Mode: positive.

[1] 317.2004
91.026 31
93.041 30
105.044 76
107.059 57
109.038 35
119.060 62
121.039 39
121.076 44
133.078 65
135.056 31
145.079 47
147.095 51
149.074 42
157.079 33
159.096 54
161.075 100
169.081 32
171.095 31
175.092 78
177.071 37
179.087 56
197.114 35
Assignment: Fragments with one fitting formula: 119.060 C7H7N2+. No confident formula. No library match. Retention 468 s.

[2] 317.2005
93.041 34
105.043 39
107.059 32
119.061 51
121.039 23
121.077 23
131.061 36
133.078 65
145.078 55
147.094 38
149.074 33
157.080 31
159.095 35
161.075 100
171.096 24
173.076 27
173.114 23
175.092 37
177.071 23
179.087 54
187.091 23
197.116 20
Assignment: Fragments with one fitting formula: 119.061 C7H7N2+. No confident formula. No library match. Retention 472 s.

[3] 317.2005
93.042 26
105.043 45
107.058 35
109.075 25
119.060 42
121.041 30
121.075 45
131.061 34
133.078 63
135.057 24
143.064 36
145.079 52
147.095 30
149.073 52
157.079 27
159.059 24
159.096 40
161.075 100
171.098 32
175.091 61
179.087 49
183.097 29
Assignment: Fragments with one fitting formula: 119.060 C7H7N2+. No confident formula. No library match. Retention 473 s.

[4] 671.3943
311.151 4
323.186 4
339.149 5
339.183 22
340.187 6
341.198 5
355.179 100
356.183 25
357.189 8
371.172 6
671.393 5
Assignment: Tentative formulas, best first: C34H59N2O9S+ (85% of fragment height). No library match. Retention 475 s.

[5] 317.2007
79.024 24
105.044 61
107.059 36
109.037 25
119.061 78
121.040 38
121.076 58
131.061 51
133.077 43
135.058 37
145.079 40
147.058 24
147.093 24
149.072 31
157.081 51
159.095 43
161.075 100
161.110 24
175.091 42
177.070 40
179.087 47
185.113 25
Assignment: Fragments with one fitting formula: 119.061 C7H7N2+. No confident formula. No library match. Retention 475 s.

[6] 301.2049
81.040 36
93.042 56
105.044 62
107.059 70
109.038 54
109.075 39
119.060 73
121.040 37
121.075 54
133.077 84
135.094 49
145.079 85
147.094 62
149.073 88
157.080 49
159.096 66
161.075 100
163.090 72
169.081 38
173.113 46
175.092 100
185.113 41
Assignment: No confident formula. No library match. Retention 476 s.

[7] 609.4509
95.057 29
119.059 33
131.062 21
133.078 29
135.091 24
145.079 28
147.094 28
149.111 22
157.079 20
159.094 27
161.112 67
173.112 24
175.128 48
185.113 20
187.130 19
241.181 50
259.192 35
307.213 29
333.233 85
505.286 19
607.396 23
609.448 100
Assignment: Fragments with one fitting formula: 135.091 C8H11N2+. No confident formula. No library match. Retention 478 s.

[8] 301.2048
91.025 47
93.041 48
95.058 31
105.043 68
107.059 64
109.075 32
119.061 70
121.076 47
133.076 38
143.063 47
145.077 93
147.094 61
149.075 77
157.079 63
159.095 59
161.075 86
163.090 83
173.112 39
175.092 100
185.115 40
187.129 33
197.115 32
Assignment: No confident formula. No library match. Retention 479 s.

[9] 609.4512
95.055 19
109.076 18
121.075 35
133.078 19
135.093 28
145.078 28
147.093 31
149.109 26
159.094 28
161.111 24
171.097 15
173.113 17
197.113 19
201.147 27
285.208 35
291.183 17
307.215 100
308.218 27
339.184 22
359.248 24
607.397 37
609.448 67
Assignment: Fragments with one fitting formula: 109.076 C6H9N2+. No confident formula. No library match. Retention 481 s.

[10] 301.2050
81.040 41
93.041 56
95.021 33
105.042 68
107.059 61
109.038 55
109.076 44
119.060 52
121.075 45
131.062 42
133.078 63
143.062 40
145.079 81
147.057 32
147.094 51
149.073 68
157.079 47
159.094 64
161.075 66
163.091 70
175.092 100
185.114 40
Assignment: Fragments with one fitting formula: 109.076 C6H9N2+. No confident formula. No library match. Retention 481 s.

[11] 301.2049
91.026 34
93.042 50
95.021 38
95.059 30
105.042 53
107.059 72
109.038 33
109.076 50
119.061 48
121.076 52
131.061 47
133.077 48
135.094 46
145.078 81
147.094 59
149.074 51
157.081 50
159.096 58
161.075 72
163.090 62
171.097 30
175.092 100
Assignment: Fragments with one fitting formula: 109.076 C6H9N2+. No confident formula. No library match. Retention 482 s.

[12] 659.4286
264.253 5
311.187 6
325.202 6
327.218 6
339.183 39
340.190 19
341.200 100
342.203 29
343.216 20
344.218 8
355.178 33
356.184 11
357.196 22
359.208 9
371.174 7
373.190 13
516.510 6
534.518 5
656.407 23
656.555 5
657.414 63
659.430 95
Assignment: Best ion formula, uncertain: C40H60NaO6+. A better scan would help confirm this. Retention 483 s.

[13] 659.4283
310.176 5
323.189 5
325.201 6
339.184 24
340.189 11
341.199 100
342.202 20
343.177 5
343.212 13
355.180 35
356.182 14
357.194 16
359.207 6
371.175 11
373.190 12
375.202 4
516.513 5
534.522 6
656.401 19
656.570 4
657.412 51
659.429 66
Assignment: Best ion formula, uncertain: C40H60NaO6+. A better scan would help confirm this. Retention 484 s.

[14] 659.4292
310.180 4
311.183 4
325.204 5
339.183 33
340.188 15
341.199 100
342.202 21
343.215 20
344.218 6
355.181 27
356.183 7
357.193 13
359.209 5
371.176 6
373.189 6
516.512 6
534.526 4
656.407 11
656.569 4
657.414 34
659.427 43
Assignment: Best ion formula, uncertain: C40H60NaO6+. A better scan would help confirm this. Retention 486 s.

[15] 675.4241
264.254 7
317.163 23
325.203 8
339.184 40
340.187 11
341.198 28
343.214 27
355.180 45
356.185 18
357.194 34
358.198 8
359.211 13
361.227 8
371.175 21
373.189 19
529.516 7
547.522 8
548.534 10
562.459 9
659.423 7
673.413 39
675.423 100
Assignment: No confident formula. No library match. Retention 486 s.

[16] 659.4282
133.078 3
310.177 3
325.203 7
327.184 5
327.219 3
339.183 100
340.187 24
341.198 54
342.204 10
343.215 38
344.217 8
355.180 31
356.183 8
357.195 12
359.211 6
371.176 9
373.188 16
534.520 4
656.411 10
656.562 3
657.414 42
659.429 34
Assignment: Best ion formula, uncertain: C40H60NaO6+. A better scan would help confirm this. Retention 489 s.

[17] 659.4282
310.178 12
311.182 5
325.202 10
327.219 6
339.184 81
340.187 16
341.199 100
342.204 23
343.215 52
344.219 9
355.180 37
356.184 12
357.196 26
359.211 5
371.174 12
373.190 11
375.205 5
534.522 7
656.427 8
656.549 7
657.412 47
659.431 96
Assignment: Tentative formulas, best first: C37H59N2O8+ (87% of fragment height). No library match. Retention 491 s.

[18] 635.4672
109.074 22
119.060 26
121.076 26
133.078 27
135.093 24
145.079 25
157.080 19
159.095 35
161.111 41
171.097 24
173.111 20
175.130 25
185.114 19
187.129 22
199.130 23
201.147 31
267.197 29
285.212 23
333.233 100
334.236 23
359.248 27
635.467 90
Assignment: Fragments with one fitting formula: 119.060 C7H7N2+. No confident formula. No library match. Retention 492 s.

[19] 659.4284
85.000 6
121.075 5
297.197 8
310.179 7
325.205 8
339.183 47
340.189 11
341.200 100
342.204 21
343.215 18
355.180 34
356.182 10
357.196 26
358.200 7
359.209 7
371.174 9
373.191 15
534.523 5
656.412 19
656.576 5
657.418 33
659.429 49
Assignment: Tentative formulas, best first: C37H59N2O8+ (74% of fragment height). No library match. Retention 494 s.

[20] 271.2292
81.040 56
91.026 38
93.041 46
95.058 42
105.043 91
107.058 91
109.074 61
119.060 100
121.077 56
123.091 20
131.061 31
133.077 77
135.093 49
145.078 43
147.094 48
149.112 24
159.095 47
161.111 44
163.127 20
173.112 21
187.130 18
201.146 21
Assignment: No confident formula. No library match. Retention 496 s.

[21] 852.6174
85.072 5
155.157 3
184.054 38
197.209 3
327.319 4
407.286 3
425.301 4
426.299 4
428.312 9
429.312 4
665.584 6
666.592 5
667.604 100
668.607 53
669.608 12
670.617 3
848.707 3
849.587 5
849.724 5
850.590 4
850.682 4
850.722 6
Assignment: Best ion formula, uncertain: C48H87NO9P+. Retention 501 s.

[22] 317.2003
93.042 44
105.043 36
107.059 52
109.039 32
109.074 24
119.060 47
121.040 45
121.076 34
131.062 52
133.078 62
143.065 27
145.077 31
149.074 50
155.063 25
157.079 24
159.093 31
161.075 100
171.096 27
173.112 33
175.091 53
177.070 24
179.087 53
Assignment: Fragments with one fitting formula: 119.060 C7H7N2+. No confident formula. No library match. Retention 504 s.

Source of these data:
Species: Sarcophyton glaucum
Acquired on: maXis
Material: soft coral tissue, dried
Extract: dichloromethane-methanol (1:1)
Genotype: clade D
Method: C18 reverse phase, ESI positive, maXis
Latitude and longitude as deposited: 7.21 N, 134.38 E
Project: Sarcophyton coral samples from Palau
